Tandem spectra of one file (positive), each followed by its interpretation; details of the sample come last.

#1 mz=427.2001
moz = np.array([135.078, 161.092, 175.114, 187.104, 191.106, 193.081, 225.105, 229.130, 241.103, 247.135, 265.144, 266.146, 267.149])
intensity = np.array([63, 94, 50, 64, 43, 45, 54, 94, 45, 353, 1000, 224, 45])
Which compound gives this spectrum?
Mass differences fit C6H12O6 to 247.135. Fragments with one fitting formula: 161.092 C6H13N2O3+. No confident formula. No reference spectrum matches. Retention 1.6 min.

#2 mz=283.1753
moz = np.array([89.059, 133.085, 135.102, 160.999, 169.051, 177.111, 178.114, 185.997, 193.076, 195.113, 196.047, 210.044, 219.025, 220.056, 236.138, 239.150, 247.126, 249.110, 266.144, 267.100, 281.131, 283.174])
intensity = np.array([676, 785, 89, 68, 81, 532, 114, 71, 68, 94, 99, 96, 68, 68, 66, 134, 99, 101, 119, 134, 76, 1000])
label = ["C4H9O2+", "C6H13O3+", "", "", "", "C8H17O4+", "", "", "", "", "", "", "", "", "", "", "", "", "", "", "", "C12H27O7+ precursor"]
What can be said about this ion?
[M+H]+ of C12H26O7; best candidate, uncertain: Hexaethylene glycol, OCCOCCOCCOCCOCCOCCO. Retention 1.7 min.
Chance of each structure for C12H26O7 [M+H]+: Hexaethylene glycol, OCCOCCOCCOCCOCCOCCO 58%; other 42%

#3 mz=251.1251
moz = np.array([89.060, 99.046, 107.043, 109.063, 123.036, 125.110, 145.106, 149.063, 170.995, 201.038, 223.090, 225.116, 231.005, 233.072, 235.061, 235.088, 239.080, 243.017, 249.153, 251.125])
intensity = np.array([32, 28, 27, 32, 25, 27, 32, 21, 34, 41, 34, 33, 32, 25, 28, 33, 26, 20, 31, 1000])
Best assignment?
The ion is C12H20NaO4+. A better scan would help confirm this. Retention 1.7 min.

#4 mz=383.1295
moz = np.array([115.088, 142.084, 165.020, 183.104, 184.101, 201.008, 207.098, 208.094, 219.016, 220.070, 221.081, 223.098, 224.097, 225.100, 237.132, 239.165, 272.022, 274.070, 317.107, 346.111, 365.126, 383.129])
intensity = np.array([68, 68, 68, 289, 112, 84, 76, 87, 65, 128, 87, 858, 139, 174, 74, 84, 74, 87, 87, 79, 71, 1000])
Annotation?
Tentative composition C16H24NaO9+. A better scan would help confirm this. Retention 1.4 min.

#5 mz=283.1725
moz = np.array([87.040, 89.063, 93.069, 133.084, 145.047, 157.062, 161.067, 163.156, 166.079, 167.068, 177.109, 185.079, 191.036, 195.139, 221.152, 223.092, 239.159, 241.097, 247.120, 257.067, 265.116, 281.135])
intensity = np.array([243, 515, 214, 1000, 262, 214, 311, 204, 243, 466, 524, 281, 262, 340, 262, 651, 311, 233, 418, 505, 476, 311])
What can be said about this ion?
Fragments with one fitting formula: 163.156 C6H19N4O+, 93.069 C7H9+. No confident formula. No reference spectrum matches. Retention 1.4 min.

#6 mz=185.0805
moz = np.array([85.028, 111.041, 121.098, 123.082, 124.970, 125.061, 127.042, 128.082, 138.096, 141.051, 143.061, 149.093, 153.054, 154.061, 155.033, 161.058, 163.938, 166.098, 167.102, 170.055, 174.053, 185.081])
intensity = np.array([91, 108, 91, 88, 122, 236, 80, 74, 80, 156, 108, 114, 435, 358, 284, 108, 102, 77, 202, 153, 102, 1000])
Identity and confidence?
[M+H]+ of C9H12O4; best candidate, uncertain: 3,4,5-Trimethoxyphenol, COc1cc(O)cc(OC)c1OC. Retention 1.5 min.

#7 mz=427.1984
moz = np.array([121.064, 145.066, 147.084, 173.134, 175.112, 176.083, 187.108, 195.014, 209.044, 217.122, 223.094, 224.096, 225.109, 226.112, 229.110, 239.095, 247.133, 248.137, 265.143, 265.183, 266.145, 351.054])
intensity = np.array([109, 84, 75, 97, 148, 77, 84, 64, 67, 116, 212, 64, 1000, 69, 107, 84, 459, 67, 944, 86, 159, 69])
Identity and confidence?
Mass differences fit C6H12O6 to 247.133. No confident formula. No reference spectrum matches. Retention 1.4 min.

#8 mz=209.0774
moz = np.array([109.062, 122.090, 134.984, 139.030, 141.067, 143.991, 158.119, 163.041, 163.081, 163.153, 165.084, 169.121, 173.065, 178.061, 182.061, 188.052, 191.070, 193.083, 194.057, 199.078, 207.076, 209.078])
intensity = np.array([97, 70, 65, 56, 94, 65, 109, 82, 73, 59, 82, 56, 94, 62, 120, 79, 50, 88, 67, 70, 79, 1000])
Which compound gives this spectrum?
Tentative composition C9H14NaO4+. A better scan would help confirm this. Retention 1.8 min.

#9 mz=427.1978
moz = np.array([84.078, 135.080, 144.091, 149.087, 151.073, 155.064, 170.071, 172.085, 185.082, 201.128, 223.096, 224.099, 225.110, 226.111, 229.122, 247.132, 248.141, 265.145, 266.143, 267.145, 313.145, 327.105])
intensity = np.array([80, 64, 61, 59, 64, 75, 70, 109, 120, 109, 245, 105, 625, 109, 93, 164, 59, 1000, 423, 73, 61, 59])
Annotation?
Mass differences fit C6H10O5 to 265.145. Fragments with one fitting formula: 170.071 C10H8N3+. Ranked ion formulas (unconfirmed): C19H29N6NaO2P+ (score 0.19, explains 93%). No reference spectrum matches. Retention 1.4 min.

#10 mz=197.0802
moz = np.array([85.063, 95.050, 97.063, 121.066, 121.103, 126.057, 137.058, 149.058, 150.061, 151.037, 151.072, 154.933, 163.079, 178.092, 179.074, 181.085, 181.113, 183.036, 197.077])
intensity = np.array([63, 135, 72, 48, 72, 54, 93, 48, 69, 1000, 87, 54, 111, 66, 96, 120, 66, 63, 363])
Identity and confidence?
Ion C10H13O4+, likely [M+H]+ of C10H12O4; structure open. Some main peaks are unassigned, so the spectrum may be mixed. Retention 1.8 min.

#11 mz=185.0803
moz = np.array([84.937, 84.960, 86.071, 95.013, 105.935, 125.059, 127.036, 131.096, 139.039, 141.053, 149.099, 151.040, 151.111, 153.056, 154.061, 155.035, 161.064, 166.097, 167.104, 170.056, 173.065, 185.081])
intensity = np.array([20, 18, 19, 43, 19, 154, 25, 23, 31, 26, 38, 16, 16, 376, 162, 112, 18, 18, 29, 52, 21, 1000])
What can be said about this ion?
Ion C9H13O4+, likely [M+H]+ of C9H12O4; structure open. Retention 1.6 min.

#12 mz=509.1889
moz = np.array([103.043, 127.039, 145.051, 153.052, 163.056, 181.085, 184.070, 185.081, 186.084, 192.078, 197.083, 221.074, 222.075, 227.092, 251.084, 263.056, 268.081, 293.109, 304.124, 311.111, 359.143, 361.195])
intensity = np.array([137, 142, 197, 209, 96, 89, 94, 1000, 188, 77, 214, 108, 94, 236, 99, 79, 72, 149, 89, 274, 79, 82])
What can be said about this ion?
Fragments with one fitting formula: 127.039 C6H7O3+. No confident formula. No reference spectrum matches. Retention 1.7 min.

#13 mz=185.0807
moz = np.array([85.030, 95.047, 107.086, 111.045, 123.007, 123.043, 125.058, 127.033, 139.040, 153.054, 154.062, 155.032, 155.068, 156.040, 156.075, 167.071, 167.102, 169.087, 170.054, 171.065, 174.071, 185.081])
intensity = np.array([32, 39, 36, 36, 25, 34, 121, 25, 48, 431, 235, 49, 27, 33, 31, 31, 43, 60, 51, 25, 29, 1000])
label = ["", "", "C8H11+ (loss of CH2O4)", "C6H7O2+ (loss of C3H6O2)", "", "", "", "", "", "C8H9O3+ (loss of CH4O)", "C8H10O3+•", "", "", "", "", "C9H11O3+ (loss of H2O)", "", "", "", "C8H11O4+ (loss of CH2)", "", "C9H13O4+ precursor"]
Annotation?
Likely 3,4,5-Trimethoxyphenol, COc1cc(O)cc(OC)c1OC or a close isomer (C9H12O4, [M+H]+). Retention 1.6 min.
Chance of each structure for C9H12O4 [M+H]+: 3,4,5-Trimethoxyphenol, COc1cc(O)cc(OC)c1OC 32%; 2,4,5-trimethoxyphenol, COc1cc(OC)c(OC)cc1O 15%; 2,3,5-trimethoxyphenol, COc1cc(O)c(OC)c(OC)c1 4%; 2,4,6-Trimethoxyphenol, COc1cc(OC)c(O)c(OC)c1 4%; other 45%

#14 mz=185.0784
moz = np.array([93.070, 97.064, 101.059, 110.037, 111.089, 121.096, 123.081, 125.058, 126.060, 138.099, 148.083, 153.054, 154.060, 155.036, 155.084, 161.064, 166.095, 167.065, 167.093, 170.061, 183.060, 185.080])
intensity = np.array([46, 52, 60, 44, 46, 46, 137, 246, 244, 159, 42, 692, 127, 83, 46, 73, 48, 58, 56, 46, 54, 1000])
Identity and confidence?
Mass differences fit C2H4O2 to 125.058. No confident formula. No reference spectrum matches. Retention 1.5 min.

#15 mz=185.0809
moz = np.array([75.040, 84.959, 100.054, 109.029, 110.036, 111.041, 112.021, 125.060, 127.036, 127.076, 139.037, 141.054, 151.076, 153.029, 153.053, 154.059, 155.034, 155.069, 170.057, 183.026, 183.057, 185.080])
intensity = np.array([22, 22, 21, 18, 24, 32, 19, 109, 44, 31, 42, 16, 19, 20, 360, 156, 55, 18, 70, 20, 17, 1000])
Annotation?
The ion is C9H13O4+. A better scan would help confirm this. Retention 1.6 min.

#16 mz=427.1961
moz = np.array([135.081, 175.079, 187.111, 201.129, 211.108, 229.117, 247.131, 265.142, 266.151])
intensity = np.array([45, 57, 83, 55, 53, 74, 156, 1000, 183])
label = ["", "", "C13H15O+", "", "", "", "", "C15H21O4+", "C15H22O4+•"]
Annotation?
Ion C21H31O9+, likely [M+H]+ of C21H30O9; structure open. A better scan would help confirm this. Retention 1.7 min.

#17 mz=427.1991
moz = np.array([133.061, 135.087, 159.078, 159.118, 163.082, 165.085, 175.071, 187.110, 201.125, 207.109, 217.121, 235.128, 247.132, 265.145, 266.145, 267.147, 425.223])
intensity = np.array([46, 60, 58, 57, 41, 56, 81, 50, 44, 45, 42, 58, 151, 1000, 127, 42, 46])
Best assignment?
Mass differences fit C6H10O5 to 265.145. No confident formula. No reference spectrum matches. Retention 1.6 min.

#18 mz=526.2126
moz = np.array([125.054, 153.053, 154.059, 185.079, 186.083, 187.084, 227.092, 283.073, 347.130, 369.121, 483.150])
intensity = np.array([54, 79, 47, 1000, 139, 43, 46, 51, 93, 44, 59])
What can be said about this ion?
The ion is C21H36NO14+. A better scan would help confirm this. Retention 1.7 min.

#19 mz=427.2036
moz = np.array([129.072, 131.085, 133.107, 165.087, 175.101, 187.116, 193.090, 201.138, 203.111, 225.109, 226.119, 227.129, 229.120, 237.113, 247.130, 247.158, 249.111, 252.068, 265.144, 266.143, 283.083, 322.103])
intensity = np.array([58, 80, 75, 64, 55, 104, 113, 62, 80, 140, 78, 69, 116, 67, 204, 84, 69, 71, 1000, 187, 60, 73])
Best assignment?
Fragments with one fitting formula: 131.085 C10H11+. No confident formula. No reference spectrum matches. Retention 1.5 min.

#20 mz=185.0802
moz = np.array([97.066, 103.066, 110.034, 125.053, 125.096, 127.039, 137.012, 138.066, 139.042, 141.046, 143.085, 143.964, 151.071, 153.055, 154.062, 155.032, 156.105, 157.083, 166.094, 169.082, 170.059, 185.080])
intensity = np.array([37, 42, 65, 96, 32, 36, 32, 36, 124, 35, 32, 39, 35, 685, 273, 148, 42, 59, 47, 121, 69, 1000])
label = ["", "", "", "", "", "C6H7O3+ (loss of C3H6O)", "", "", "", "", "", "", "", "C8H9O3+ (loss of CH4O)", "C8H10O3+•", "", "", "", "", "", "", "C9H13O4+ precursor"]
Identity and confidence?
[M+H]+ of C9H12O4; best candidate, uncertain: 3,4,5-Trimethoxyphenol, COc1cc(O)cc(OC)c1OC. Retention 1.6 min.
Chance of each structure for C9H12O4 [M+H]+: 3,4,5-Trimethoxyphenol, COc1cc(O)cc(OC)c1OC 58%; 2,4,5-trimethoxyphenol, COc1cc(OC)c(OC)cc1O 7%; other 35%

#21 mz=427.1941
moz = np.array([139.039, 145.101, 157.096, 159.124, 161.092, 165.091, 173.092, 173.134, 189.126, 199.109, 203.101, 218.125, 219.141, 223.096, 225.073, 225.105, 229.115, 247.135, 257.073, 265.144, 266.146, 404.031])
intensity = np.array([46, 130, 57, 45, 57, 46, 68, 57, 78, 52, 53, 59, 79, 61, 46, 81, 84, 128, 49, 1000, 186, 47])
label = ["C7H7O3+", "C11H13+", "", "", "", "C10H13O2+", "", "", "C13H17O+", "", "", "", "", "C12H15O4+", "", "", "", "", "", "C15H21O4+", "", ""]
Best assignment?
Tentative composition C21H31O9+. A better scan would help confirm this. Retention 1.5 min.

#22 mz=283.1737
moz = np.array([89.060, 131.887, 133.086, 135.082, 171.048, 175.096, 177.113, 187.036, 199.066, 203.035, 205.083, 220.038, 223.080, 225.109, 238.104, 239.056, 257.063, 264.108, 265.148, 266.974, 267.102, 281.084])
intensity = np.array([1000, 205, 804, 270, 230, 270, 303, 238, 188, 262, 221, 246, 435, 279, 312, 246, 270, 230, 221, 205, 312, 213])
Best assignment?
The ion is C12H27O7+. A better scan would help confirm this. Retention 1.4 min.
